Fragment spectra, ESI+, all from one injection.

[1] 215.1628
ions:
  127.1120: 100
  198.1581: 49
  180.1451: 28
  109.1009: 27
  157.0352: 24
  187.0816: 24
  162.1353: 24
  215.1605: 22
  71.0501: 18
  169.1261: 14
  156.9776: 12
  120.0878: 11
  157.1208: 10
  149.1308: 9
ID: Tentative composition C12H23O3+. A better scan would help confirm this. tR 16.5 min.

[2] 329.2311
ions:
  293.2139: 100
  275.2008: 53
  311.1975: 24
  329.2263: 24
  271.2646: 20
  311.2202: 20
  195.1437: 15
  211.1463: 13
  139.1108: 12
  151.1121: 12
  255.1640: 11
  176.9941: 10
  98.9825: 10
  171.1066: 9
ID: Tentative composition C18H33O5+. Estimated probability 0.86. tR 16.5 min.
Assigned peaks: 139.1108 = C9H15O+; 151.1121 = C10H15O+; 275.2008 = C18H27O2+ (3 H2O lost); 293.2139 = C18H29O3+ (2 H2O lost); 311.2202 = C18H31O4+ (H2O lost)

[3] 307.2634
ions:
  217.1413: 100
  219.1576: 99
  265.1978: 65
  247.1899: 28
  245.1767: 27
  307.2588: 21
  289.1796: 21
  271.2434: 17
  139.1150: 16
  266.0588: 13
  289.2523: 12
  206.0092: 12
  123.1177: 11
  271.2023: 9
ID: Likely formula C20H34O2 ([M+H]+, ion C20H35O2+). Much of the strong signal is not assigned to this ion. tR 16.6 min.

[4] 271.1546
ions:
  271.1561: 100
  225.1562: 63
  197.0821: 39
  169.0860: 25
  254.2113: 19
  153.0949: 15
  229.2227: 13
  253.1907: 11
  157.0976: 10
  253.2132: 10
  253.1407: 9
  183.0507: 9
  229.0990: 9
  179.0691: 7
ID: Composition C14H23O5+; not identified further. A better scan would help confirm this. tR 16.6 min.

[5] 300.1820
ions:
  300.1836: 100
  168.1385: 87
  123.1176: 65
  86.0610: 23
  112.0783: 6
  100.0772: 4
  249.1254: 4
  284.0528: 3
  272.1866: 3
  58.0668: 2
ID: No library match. Tentative formulas, best first: C15H26NO5+ (69% of fragment height). Neutral losses: C5H8O4 to 168.1385. Fragments with one fitting formula: 123.1176 C9H15+, 86.0610 C4H8NO+. tR 16.6 min.

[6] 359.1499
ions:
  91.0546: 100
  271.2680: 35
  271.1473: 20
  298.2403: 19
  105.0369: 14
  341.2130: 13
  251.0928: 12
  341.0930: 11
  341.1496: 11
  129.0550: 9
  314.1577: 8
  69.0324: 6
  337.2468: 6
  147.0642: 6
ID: Tentative composition C20H23O6+. A better scan would help confirm this. tR 16.6 min.

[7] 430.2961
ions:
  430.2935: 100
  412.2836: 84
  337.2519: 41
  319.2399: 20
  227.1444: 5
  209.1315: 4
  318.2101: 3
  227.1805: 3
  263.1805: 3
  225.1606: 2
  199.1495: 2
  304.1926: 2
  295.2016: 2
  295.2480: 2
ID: Likely glycocholic acid, CC(CCC(=O)NCC(=O)O)C1CCC2C3C(O)CC4CC(O)CCC4(C)C3CC(O)C12C (C26H43NO6, [M+H-2H2O]+). Class: Steroids and steroid derivatives. Estimated probability 0.86. tR 16.6 min.
Candidates for C26H43NO6 [M+H-2H2O]+, with the chance of each: glycocholic acid, CC(CCC(=O)NCC(=O)O)C1CCC2C3C(O)CC4CC(O)CCC4(C)C3CC(O)C12C, p=0.86; none of these, p=0.14
Assigned peaks: 209.1315 = C16H17+; 227.1444 = C16H19O+; 337.2519 = C24H33O+ (C2H7NO3 lost); 412.2836 = C26H38NO3+ (H2O lost); 430.2935 = precursor

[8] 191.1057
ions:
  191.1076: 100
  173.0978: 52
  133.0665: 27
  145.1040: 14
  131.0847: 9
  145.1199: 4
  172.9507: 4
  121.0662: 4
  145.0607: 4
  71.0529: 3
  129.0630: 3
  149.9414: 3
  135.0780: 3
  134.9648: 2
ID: Tentative composition C12H15O2+. May be an in-source fragment. Estimated probability 0.54. tR 16.6 min.
Assigned peaks: 121.0662 = C8H9O+ (C4H6O lost); 131.0847 = C10H11+ (C2H4O2 lost); 133.0665 = C9H9O+ (C3H6O lost); 173.0978 = C12H13O+ (H2O lost); 191.1076 = precursor

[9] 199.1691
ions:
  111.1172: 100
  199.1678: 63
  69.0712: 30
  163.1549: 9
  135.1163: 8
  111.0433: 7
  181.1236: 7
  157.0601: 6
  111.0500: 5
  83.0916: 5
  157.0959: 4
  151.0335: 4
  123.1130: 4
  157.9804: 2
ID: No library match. Tentative formulas, best first: C12H23O2+ (45% of fragment height). If C12H23O2+: main product ions: 135.1163 C10H15+, 111.1172 C8H15+, 69.0712 C5H9+. tR 16.6 min.

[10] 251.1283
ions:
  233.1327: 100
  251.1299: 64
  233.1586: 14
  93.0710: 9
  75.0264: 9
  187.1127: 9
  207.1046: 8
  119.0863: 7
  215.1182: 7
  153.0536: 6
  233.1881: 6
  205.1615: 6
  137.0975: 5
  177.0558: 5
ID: Composition C14H19O4+; not identified further. A better scan would help confirm this. Much of the strong signal is not assigned to this ion. tR 16.7 min.

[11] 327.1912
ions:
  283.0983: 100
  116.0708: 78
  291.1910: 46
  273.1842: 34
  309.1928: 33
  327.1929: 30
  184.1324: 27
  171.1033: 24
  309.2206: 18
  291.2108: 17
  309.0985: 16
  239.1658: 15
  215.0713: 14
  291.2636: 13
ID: Tentative composition C16H27N2O5+. A better scan would help confirm this. tR 16.7 min.

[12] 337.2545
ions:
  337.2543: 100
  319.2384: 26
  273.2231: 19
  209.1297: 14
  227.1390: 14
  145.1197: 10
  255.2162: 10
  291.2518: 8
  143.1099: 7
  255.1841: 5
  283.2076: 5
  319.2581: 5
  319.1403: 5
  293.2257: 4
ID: Tentative composition C24H33O+. May be an in-source fragment. tR 16.7 min.

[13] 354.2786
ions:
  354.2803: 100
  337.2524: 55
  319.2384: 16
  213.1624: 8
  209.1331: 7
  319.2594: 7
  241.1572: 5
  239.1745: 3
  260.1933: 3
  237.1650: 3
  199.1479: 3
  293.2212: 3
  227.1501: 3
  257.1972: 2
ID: Likely formula C24H39NO3 ([M+H-2H2O]+, ion C24H36NO+). Class: Steroids and steroid derivatives. Estimated probability 0.73. tR 16.7 min.
Candidates for C24H39NO3 [M+H-2H2O]+, with the chance of each: CC(CCC(N)=O)C1CCC2=C3CCC4CC(O)CCC4(C)C3CC(O)C21C, p=0.22; CC(CCC(N)=O)C1CCC2C3C(=O)CC4CC(O)CCC4(C)C3CCC12C, p=0.09; none of these, p=0.69
Assigned peaks: 199.1479 = C15H19+; 209.1331 = C16H17+; 213.1624 = C16H21+; 237.1650 = C18H21+; 241.1572 = C17H21O+; 337.2524 = C24H33O+ (NH3 lost); 354.2803 = precursor

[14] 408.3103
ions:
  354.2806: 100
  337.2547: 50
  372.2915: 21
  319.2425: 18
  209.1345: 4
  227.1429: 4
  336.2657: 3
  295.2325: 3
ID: Tentatively CC(CCC(N)=O)C1CCC2C3C(O)CC4CC(O)CCC4(C)C3CC(O)C12C (C24H41NO4, [M+H]+). Class: Steroids and steroid derivatives. Estimated probability 0.56. tR 16.7 min.
Candidates for C24H41NO4 [M+H]+, with the chance of each: CC(CCC(N)=O)C1CCC2C3C(O)CC4CC(O)CCC4(C)C3CC(O)C12C, p=0.56; CC(CCC(=O)O)C1CCC2C3C(O)CC4CC(N)CCC4(C)C3CC(O)C12C, p=0.06; none of these, p=0.38
Assigned peaks: 209.1345 = C16H17+; 319.2425 = C24H31+ (H11NO4 lost); 337.2547 = C24H33O+ (H9NO3 lost); 354.2806 = C24H36NO+ (3 H2O lost); 372.2915 = C24H38NO2+ (2 H2O lost)

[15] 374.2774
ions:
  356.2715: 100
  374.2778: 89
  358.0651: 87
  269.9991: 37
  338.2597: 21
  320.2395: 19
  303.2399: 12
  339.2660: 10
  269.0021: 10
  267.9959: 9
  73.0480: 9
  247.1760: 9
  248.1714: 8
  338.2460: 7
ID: Tentative composition C24H37O3+. The selected precursor is its M+1 isotope peak. tR 16.7 min.

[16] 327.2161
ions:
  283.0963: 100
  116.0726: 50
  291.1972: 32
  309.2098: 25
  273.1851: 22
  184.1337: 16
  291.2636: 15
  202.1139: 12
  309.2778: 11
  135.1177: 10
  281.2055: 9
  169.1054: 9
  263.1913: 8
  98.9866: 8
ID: Composition C18H31O5+; not identified further. A better scan would help confirm this. tR 16.7 min.

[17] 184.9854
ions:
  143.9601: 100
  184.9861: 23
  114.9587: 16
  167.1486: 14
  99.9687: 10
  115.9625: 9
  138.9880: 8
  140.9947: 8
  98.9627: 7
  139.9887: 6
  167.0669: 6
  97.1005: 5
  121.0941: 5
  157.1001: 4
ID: Likely inorganic or metal-containing ion. Estimated probability 0.80. tR 16.7 min.

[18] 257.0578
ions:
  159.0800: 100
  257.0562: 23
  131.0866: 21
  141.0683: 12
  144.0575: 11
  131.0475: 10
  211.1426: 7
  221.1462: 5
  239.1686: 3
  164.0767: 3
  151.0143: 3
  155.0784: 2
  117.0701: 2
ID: Tentative composition C11H14O5P+. Estimated probability 0.57. tR 16.7 min.
Assigned peaks: 131.0866 = C10H11+; 159.0800 = C11H11O+ (H3PO4 lost); 257.0562 = precursor

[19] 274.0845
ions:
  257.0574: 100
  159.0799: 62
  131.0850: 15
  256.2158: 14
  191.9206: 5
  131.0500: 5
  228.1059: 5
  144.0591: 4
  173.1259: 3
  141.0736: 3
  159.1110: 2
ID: Tentative composition C12H17ClNO4+. Estimated probability 0.56. tR 16.7 min.
Assigned peaks: 131.0500 = C9H7O+; 131.0850 = C10H11+; 159.0799 = C11H11O+; 257.0574 = C12H14ClO4+ (NH3 lost)

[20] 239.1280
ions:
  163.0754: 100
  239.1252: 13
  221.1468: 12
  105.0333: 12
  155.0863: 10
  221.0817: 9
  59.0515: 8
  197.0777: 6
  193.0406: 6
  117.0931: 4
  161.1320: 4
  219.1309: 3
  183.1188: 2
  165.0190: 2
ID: Likely formula C13H18O4 ([M+H]+, ion C13H19O4+). A better scan would help confirm this. Estimated probability 0.78. tR 16.8 min.
Candidates for C13H18O4 [M+H]+, with the chance of each: 1-(2-hydroxypropoxy)propan-2-yl benzoate, CC(O)COCC(C)OC(=O)c1ccccc1, p=0.11; 1-(1-hydroxypropan-2-yloxy)propan-2-yl benzoate, CC(CO)OCC(C)OC(=O)c1ccccc1, p=0.07; none of these, p=0.82
Assigned peaks: 105.0333 = C7H5O+; 155.0863 = C12H11+ (CH8O4 lost); 163.0754 = C10H11O2+ (C3H8O2 lost)

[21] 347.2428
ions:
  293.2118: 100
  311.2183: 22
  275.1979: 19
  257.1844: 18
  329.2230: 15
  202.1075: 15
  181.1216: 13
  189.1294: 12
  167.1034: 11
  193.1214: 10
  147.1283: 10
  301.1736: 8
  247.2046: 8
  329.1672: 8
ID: Tentative composition C18H35O6+. Class: Fatty Acyls. Estimated probability 0.58. tR 16.8 min.
Candidates for C18H34O6 [M+H]+, with the chance of each: Phloionic acid, O=C(O)CCCCCCCC(O)C(O)CCCCCCCC(=O)O, p=0.38; CCCCCC(O)C(O)C1OC1C(O)CCCCCCCC(=O)O, p=0.04; none of these, p=0.58
Assigned peaks: 181.1216 = C11H17O2+; 189.1294 = C13H17O+; 247.2046 = C17H27O+; 293.2118 = C18H29O3+ (3 H2O lost)

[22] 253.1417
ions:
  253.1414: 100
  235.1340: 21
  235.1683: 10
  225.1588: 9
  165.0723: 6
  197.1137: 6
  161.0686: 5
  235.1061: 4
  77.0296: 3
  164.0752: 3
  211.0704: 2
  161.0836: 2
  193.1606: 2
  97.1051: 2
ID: Composition C12H22NaO4+; not identified further. Another ion of the same compound would help confirm this. tR 16.8 min.

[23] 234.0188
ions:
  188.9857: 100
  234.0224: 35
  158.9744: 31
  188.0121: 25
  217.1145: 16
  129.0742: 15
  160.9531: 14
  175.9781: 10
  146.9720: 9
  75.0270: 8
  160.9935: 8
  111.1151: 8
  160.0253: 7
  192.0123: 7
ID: Likely inorganic or metal-containing ion. Estimated probability 0.80. tR 16.8 min.

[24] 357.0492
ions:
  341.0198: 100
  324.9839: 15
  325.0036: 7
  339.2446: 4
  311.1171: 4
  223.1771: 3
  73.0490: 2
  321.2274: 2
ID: Likely siloxane background ion. Estimated probability 0.95. tR 16.8 min.

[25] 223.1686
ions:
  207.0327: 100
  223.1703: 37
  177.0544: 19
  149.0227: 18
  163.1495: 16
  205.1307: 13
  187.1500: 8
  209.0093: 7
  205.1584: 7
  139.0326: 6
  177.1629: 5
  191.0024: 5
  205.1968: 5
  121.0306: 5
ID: Likely formula C14H22O2 ([M+H]+, ion C14H23O2+). Much of the strong signal is not assigned to this ion. tR 16.8 min.

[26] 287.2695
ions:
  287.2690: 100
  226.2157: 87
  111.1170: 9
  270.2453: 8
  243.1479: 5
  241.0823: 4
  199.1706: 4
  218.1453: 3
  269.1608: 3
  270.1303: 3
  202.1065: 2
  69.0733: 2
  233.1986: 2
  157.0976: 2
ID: Likely formula C16H34N2O2 ([M+H]+, ion C16H35N2O2+). Estimated probability 0.81. tR 16.8 min.
Assigned peaks: 111.1170 = C8H15+; 199.1706 = C12H23O2+ (C4H12N2 lost); 226.2157 = C14H28NO+ (C2H7NO lost); 270.2453 = C16H32NO2+ (NH3 lost); 287.2690 = precursor

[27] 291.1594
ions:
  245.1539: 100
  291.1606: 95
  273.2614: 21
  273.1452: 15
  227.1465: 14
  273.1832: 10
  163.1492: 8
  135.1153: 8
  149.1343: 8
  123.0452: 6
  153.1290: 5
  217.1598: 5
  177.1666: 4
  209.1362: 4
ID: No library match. Tentative formulas, best first: C17H23O4+ (42% of fragment height). The first would be C17H22O4 as [M+H]+. If C17H23O4+: peaks explained: 245.1539 C16H21O2+, 217.1598 C15H21O+, 163.1492 C12H19+, 153.1290 C10H17O+, 149.1343 C11H17+, 123.0452 C7H7O2+. Neutral losses: CH2O2 to 245.1539. tR 16.8 min.

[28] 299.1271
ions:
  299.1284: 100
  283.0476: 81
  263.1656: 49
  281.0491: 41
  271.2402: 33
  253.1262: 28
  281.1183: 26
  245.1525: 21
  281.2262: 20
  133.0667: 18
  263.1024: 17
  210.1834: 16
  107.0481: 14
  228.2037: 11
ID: Tentative composition C18H19O4+. A better scan would help confirm this. Much of the strong signal is not assigned to this ion. tR 16.8 min.

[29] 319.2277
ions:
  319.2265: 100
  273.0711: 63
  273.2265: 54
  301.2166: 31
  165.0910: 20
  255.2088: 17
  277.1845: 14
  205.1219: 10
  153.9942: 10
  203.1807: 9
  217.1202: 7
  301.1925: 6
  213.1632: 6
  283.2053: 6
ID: Likely formula C20H30O3 ([M+H]+, ion C20H31O3+). tR 16.8 min.

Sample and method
Acquired on: TripleTOF 5600
Preparation in this study: Cell-free supernatant lyophilized, extracted with cold acetone, resuspended in water:acetonitrile 95:5. Phenyl-Hexyl nanoLC, TripleTOF 5600+ ESI positive, data-dependent acquisition.
Method: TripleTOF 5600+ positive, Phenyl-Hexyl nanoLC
Run type: pooled QC
Dataset: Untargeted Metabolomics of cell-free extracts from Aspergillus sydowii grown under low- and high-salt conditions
